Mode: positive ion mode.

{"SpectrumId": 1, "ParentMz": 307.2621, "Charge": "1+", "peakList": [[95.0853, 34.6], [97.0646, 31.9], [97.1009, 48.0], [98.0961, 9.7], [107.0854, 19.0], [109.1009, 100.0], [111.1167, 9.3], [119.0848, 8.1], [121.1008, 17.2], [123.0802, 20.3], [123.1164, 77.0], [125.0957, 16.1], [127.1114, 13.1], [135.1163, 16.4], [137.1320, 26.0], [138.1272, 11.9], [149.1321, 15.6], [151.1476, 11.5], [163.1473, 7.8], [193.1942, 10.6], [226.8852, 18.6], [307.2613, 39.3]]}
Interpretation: Ion C20H35O2+, likely [M+H]+ of C20H34O2; structure open. Estimated probability 0.86. Observed at 13.3 min.
Annotated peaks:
95.0853: C7H11+
97.0646: C6H9O+
97.1009: C7H13+
107.0854: C8H11+
109.1009: C8H13+
111.1167: C8H15+
119.0848: C9H11+
121.1008: C9H13+
123.0802: C8H11O+
123.1164: C9H15+
125.0957: C8H13O+
127.1114: C8H15O+
135.1163: C10H15+
137.1320: C10H17+
149.1321: C11H17+
151.1476: C11H19+
163.1473: C12H19+
193.1942: C14H25+
307.2613: precursor

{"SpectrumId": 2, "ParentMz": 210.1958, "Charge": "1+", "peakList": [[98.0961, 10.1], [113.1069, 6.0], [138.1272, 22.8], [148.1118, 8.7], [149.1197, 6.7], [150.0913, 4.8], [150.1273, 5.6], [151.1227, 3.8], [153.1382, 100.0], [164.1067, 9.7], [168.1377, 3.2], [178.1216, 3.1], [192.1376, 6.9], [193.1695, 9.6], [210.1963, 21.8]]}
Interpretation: Ion C12H24N3+, likely [M+H]+ of C12H23N3; structure open. Estimated probability 0.85. Observed at 12.9 min.
Annotated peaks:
98.0961: C6H12N+
113.1069: C6H13N2+
138.1272: C9H16N+
150.1273: C10H16N+
153.1382: C9H17N2+
193.1695: C12H21N2+
210.1963: precursor

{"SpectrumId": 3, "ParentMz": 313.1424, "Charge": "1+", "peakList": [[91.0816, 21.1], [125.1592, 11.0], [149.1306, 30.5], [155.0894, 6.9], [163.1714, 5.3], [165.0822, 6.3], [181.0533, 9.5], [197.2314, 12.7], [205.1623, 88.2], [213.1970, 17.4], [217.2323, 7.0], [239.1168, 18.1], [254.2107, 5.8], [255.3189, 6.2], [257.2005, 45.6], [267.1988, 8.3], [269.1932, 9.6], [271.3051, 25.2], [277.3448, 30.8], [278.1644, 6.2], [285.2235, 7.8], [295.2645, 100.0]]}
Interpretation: Composition C19H21O4+; not identified further. A better scan would help confirm this. Some main peaks are unassigned, so the spectrum may be mixed. Observed at 13.5 min.

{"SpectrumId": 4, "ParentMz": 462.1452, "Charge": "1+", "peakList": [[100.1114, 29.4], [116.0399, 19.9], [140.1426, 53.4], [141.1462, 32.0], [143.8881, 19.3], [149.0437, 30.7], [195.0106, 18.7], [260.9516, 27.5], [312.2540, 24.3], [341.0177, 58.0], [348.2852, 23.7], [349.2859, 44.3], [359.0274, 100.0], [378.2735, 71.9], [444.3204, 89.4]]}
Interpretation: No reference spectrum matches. Formula: undetermined. Fragments with one fitting formula: 140.1426 C9H18N+, 100.1114 C6H14N+. Observed at 13.1 min.

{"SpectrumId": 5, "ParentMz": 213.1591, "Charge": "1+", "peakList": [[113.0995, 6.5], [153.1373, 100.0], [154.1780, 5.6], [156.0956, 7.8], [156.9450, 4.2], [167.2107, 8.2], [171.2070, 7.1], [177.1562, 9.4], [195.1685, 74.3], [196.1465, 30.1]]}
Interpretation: Composition C11H21N2O2+; not identified further. A better scan would help confirm this. Some main peaks are unassigned, so the spectrum may be mixed. Observed at 13.2 min.

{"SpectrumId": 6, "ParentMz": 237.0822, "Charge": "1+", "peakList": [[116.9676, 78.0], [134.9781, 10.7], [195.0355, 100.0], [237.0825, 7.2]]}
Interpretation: Probably not a sample metabolite as such: calcium adduct ion, CaC8H21O3S+. Estimated probability 0.93. Observed at 13.4 min.

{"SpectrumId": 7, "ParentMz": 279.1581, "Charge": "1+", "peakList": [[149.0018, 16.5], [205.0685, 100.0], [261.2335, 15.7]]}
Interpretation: Composition C16H23O4+; not identified further. A better scan would help confirm this. Some main peaks are unassigned, so the spectrum may be mixed. Observed at 13.4 min.

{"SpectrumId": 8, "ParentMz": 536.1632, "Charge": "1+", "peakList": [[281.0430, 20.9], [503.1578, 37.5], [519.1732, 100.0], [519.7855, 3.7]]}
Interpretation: Likely siloxane background ion. A better scan would help confirm this. Estimated probability 0.93. Observed at 13.0 min.

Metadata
Organism: Homo sapiens
Mass spectrometer: LTQ Orbitrap Velos
Sample: treatment: mock infection; time: 12 h; extract: MPLEx chloroform/methanol, organic phase; method: lipidomics, positive mode, LTQ Orbitrap Velos, HSS T3 column; material: primary human airway epithelial cells
Study: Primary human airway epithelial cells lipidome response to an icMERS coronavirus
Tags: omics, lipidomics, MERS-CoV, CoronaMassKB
